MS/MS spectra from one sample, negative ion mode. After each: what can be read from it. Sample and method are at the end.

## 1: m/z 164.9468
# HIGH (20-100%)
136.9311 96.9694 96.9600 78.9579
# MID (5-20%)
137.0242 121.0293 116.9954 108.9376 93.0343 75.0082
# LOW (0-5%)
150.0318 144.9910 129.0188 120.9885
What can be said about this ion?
Reads as inorganic or metal-containing ion. (p = 0.80) The spectrum may be mixed. RT = 3.8 min CE 40.

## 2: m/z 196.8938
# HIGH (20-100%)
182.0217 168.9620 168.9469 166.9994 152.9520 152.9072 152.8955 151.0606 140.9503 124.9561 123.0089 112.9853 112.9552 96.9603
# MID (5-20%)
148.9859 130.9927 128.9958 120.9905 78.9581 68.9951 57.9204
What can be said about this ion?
Reads as inorganic or metal-containing ion. (p = 0.80) The spectrum may be mixed. RT = 3.9 min CE 40.

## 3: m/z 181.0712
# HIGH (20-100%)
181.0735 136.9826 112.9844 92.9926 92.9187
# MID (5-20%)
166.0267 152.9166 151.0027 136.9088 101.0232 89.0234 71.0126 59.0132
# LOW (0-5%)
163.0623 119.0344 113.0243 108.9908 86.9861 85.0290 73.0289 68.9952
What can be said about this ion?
Composition C6H13O6-; not identified further. This scan alone may not settle the call. Some main peaks are unassigned, so the spectrum may be mixed. The spectrum may be mixed. RT = 3.9 min CE 40.

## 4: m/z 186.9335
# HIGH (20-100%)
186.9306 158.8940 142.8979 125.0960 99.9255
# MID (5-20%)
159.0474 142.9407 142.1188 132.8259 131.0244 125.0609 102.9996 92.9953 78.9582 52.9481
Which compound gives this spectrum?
Reads as inorganic or metal-containing ion. (p = 0.80) The spectrum may be mixed. RT = 3.9 min CE 40.

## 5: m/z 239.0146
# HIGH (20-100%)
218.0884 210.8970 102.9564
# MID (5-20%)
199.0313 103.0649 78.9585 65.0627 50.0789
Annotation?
Reads as inorganic or metal-containing ion. This scan alone may not settle the call. (p = 0.78) The spectrum may be mixed. RT = 3.9 min CE 40.

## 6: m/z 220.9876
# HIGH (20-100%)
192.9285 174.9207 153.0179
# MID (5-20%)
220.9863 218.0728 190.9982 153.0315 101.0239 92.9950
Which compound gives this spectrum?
Reads as inorganic or metal-containing ion. (p = 0.80) The spectrum may be mixed. RT = 3.9 min CE 40.

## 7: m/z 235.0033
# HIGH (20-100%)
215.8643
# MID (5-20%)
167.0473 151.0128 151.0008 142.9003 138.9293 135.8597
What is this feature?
Reads as inorganic or metal-containing ion. (p = 0.65) The spectrum may be mixed. RT = 4.0 min CE 40.

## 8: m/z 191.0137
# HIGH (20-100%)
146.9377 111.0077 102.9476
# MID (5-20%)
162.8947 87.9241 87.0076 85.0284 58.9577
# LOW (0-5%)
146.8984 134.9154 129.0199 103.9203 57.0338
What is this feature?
No formula scored well. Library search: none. The spectrum may be mixed. RT = 4.0 min CE 40.

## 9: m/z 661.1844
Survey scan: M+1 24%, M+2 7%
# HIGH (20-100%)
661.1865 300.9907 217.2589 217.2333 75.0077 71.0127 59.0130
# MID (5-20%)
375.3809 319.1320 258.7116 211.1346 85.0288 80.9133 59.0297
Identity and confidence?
No formula scored well. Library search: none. RT = 4.2 min CE 40.

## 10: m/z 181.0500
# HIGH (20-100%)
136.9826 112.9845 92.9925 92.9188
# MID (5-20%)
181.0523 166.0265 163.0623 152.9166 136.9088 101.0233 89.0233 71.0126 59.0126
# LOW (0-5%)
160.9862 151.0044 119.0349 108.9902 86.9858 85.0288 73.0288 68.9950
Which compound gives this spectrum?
Best ion formula, uncertain: C9H9O4-. The call may need more than this one scan. Some main peaks are unassigned, so the spectrum may be mixed. The spectrum may be mixed. RT = 4.3 min CE 40.

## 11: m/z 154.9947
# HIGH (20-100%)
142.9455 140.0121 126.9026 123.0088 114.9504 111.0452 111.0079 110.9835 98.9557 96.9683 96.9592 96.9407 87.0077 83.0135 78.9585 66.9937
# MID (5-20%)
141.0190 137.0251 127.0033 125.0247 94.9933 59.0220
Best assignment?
No formula scored well. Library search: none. The spectrum may be mixed. RT = 4.3 min CE 40.

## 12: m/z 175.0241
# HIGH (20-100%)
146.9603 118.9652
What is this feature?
Reads as inorganic or metal-containing ion. (p = 0.80) The spectrum may be mixed. RT = 4.3 min CE 40.

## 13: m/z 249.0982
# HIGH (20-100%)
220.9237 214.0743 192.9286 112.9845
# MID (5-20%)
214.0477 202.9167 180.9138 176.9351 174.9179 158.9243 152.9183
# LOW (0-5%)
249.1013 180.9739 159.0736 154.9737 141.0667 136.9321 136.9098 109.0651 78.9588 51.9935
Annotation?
Reads as inorganic or metal-containing ion. (p = 0.80) The spectrum may be mixed. RT = 4.5 min CE 40.

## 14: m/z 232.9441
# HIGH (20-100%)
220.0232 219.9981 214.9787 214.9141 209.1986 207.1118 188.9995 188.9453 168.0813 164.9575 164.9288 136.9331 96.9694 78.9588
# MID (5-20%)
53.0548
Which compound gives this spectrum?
Reads as inorganic or metal-containing ion. (p = 0.65) The spectrum may be mixed. RT = 4.5 min CE 40.

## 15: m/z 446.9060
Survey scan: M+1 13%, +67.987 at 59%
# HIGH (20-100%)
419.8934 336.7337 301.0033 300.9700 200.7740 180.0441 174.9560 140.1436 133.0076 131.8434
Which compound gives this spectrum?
Reads as inorganic or metal-containing ion. (p = 0.65). RT = 4.5 min CE 40.

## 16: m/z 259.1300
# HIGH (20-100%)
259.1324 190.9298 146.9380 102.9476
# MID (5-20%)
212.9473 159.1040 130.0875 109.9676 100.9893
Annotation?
Reads as inorganic or metal-containing ion. (p = 0.80) The spectrum may be mixed. RT = 4.5 min CE 40.

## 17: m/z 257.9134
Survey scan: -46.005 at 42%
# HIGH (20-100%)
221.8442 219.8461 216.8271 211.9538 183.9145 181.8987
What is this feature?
Reads as inorganic or metal-containing ion. (p = 0.80). RT = 4.5 min CE 40.

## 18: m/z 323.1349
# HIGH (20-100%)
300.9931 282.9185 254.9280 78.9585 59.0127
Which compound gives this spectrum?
Best ion formula, uncertain: C13H23O9-. Some main peaks are unassigned, so the spectrum may be mixed. The spectrum may be mixed. RT = 4.5 min CE 40.

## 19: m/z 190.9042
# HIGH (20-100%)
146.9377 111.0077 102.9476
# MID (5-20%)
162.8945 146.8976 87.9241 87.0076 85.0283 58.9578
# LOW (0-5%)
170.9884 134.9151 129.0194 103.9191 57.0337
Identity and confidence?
Reads as inorganic or metal-containing ion. (p = 0.80) The spectrum may be mixed. RT = 4.5 min CE 40.

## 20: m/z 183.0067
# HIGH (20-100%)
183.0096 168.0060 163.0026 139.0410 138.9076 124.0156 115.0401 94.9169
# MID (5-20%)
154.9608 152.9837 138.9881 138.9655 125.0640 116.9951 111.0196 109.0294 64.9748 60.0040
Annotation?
No formula scored well. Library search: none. The spectrum may be mixed. RT = 4.5 min CE 40.

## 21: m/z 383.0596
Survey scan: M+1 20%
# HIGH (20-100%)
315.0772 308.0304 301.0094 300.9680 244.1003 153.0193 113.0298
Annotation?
Best ion formula, uncertain: C14H16NaO11-. This ion alone may not settle the call. Some main peaks are unassigned, so the spectrum may be mixed. RT = 4.6 min CE 40.

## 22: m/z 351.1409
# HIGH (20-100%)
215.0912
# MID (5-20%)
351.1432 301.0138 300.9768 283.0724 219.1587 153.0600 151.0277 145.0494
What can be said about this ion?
Tentative formulas, best first: C13H23N2O9- (48% of fragment height). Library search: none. The spectrum may be mixed. RT = 4.6 min CE 40.

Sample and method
Species: Triticum aestivum
Instrument: Thermo Q Exactive HF-X Orbitrap
Method: negative polarity, C18
Strain: Zhoumai 22
Material: grain
Extract: 80% methanol
This injection: chromatography: Reversed phase; Thermo Hypersil GOLD C18 (100 x 2.1mm, 1.9um); cultivar: ZM22
Title: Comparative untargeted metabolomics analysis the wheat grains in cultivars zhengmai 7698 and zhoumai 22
